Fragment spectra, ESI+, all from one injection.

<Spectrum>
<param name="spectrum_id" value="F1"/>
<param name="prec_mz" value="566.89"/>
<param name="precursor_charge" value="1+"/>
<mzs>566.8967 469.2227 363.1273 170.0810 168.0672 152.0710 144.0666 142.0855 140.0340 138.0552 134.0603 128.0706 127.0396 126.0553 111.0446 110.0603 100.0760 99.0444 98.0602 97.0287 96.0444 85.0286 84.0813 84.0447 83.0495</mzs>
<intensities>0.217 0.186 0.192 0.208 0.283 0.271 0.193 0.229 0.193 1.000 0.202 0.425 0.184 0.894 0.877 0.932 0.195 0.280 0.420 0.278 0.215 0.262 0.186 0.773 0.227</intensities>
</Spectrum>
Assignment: Likely inorganic or metal-containing ion. This scan alone may not settle the call. Estimated probability 0.75. Eluted at 38 s.

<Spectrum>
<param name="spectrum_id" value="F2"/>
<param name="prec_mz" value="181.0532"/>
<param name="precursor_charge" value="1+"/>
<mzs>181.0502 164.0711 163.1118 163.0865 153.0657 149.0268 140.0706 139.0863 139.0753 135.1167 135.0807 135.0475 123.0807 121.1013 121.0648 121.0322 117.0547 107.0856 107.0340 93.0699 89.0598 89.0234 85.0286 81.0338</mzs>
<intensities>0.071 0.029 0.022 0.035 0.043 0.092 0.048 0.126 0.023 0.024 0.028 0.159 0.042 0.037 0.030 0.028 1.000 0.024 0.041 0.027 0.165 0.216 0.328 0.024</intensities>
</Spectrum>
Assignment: Low-mass fragments fit 117.0547 C5H9O3+, 89.0598 C4H9O2+, 89.0234 C3H5O3+. Possible markers: 89.0598 (polyethylene glycol unit). Eluted at 58 s.

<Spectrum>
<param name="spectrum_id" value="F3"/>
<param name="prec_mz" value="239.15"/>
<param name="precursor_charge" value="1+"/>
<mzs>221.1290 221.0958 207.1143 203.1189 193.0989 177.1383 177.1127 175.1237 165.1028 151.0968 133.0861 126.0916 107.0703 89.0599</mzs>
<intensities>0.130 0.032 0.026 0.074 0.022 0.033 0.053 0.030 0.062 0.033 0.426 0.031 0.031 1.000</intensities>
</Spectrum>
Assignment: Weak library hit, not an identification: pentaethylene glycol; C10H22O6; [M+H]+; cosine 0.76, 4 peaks. Low-mass fragments fit 165.1028 C9H13N2O+, 133.0861 C6H13O3+, 89.0599 C4H9O2+. Possible markers: 133.0861 (polyethylene glycol unit), 89.0599 (polyethylene glycol unit). Eluted at 138 s.

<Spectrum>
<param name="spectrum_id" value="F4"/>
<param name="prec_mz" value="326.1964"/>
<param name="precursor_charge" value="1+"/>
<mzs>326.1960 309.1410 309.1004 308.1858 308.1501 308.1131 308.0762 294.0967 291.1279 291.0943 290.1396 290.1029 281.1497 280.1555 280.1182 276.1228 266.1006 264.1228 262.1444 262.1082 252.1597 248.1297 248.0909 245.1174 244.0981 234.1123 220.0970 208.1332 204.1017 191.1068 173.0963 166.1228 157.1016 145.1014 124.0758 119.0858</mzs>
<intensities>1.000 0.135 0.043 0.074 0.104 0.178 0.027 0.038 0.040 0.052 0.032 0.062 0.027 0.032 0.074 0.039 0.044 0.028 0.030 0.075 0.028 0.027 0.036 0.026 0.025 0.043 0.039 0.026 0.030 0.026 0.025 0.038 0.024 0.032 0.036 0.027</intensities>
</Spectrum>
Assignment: Reads as calcium adduct ion (CaC11H32N3O5+). Estimated probability 0.65. Eluted at 200 s.

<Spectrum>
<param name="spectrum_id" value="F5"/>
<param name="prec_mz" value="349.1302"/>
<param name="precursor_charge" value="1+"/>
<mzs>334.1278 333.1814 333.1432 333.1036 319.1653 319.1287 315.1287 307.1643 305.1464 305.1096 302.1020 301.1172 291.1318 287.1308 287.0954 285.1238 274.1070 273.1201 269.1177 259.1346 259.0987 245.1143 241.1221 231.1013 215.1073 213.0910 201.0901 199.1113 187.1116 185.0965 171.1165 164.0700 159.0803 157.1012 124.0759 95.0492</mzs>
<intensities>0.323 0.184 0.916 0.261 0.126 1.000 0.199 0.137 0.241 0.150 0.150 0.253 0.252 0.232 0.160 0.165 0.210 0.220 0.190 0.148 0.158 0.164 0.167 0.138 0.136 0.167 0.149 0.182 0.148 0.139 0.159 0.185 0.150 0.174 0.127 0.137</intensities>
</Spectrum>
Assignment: Low-mass fragments fit 171.1165 C13H15+, 157.1012 C12H13+, 124.0759 C7H10NO+, 95.0492 C6H7O+. Eluted at 208 s.

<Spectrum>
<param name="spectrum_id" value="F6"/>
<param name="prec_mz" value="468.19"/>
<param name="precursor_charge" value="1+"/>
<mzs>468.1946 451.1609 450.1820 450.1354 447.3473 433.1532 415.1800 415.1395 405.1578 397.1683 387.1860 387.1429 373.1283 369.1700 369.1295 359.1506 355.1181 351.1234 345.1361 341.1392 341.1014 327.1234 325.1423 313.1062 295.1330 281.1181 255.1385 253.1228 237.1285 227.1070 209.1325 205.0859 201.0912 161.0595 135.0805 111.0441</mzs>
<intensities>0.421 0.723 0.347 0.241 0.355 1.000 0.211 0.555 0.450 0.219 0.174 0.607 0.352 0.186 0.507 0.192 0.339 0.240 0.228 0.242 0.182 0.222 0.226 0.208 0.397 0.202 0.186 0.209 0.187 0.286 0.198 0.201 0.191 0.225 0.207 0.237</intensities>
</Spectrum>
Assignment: Low-mass fragments fit 135.0805 C9H11O+, 111.0441 C6H7O2+. Eluted at 257 s.

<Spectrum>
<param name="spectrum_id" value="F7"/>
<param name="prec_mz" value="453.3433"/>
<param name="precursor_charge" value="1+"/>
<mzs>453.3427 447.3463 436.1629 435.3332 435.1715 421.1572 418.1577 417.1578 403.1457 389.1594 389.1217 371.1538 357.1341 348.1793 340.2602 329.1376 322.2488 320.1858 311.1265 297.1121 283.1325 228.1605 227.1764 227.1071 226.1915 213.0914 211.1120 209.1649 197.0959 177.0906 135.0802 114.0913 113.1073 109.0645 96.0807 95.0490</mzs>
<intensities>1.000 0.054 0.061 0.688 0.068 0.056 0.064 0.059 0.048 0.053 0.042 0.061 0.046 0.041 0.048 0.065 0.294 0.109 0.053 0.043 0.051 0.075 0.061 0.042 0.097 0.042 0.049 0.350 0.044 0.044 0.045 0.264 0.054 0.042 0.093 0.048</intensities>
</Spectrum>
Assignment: Low-mass fragments fit 135.0802 C9H11O+, 114.0913 C6H12NO+, 113.1073 C6H13N2+, 109.0645 C7H9O+, 96.0807 C6H10N+, 95.0490 C6H7O+. Eluted at 264 s.

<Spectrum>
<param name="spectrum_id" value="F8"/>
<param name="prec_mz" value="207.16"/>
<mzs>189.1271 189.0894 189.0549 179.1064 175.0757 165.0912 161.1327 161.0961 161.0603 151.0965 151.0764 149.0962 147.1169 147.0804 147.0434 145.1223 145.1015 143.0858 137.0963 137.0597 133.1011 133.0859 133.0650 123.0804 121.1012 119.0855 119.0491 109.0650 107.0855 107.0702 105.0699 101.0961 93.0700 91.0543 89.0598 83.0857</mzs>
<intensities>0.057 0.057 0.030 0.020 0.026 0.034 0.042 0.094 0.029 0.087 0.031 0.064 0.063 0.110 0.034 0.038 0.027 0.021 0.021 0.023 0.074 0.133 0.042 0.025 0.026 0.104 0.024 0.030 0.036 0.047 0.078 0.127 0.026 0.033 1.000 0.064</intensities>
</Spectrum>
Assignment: Low-mass fragments fit 149.0962 C10H13O+, 147.1169 C11H15+, 133.1011 C10H13+, 133.0859 C6H13O3+, 101.0961 C6H13O+, 89.0598 C4H9O2+. Possible markers: 89.0598 (polyethylene glycol unit). Eluted at 319 s.

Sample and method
Source given for the study: environmental samples
MS platform: Q Exactive
Material: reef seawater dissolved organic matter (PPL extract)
Extract: solid-phase extraction (PPL)
Setting: coral reef, Moorea
Dataset: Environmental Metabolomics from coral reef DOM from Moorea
